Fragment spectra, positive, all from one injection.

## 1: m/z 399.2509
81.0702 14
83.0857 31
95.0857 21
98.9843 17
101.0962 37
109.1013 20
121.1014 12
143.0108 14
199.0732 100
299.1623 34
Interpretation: Likely Tri(butoxyethyl)phosphate, CCCCOCCOP(=O)(OCCOCCCC)OCCOCCCC (C18H39O7P, [M+H]+). Class: Organic phosphoric acids and derivatives. A better scan would help confirm this. Estimated probability 0.85. RT 11.4 min.
Assigned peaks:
- 81.0702: C6H9+
- 83.0857: C6H11+
- 95.0857: C7H11+
- 98.9843: H4O4P+
- 101.0962: C6H13O+
- 109.1013: C8H13+
- 121.1014: C9H13+
- 143.0108: C2H8O5P+
- 199.0732: C6H16O5P+
- 299.1623: C12H28O6P+ (loss of C6H12O)
Chance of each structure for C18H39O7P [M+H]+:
- Tri(butoxyethyl)phosphate, CCCCOCCOP(=O)(OCCOCCCC)OCCOCCCC, p=85%
- other, p=15%

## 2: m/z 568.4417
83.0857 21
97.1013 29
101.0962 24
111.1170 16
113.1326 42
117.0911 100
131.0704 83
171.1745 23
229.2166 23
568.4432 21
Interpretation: [M+NH4]+ of C29H58O9; a weak lead is CCCCCCCCCCCCCCCOCCOCCOCCOCCOCCOCCOCC(=O)O or something close to it. Class: Carboxylic acids and derivatives. A better scan would help confirm this. Estimated probability 0.61. RT 11.4 min.
Assigned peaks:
- 83.0857: C6H11+
- 97.1013: C7H13+
- 101.0962: C6H13O+
- 111.1170: C8H15+
- 113.1326: C8H17+
- 117.0911: C6H13O2+
- 131.0704: C6H11O3+
- 171.1745: C11H23O+
- 229.2166: C14H29O2+
- 568.4432: C29H62NO9+ precursor
Chance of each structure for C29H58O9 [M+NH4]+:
- CCCCCCCCCCCCCCCOCCOCCOCCOCCOCCOCCOCC(=O)O, p=61%
- other, p=39%

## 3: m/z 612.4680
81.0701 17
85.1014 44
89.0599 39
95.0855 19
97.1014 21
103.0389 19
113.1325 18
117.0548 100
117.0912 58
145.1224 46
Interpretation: C31H66NO10+; most likely C31H62O10 as [M+NH4]+. No structure assigned. A better scan would help confirm this. Estimated probability 0.81. RT 11.4 min.
Assigned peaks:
- 81.0701: C6H9+
- 85.1014: C6H13+
- 89.0599: C4H9O2+
- 95.0855: C7H11+
- 97.1014: C7H13+
- 103.0389: C4H7O3+
- 113.1325: C8H17+
- 117.0548: C5H9O3+
- 117.0912: C6H13O2+
- 145.1224: C8H17O2+

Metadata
Source given for the study: environmental samples
Acquired on: Q Exactive
This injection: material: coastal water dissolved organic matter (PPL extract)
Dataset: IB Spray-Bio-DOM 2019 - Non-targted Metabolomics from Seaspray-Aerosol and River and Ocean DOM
